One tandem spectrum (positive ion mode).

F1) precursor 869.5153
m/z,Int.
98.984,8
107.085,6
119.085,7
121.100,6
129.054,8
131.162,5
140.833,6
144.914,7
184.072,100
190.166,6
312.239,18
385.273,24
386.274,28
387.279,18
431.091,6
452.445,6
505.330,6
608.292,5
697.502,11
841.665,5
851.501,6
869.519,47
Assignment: Fragments with one fitting formula: 129.054 C6H9O3+, 121.100 C9H13+, 119.085 C9H11+, 107.085 C8H11+. Formula: undetermined. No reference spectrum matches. Observed at 33.6 min.

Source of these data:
Organism or sample type: Mus musculus
Method: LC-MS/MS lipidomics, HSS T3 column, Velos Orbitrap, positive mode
Strain: C57BL/6J
Material: lung
Study: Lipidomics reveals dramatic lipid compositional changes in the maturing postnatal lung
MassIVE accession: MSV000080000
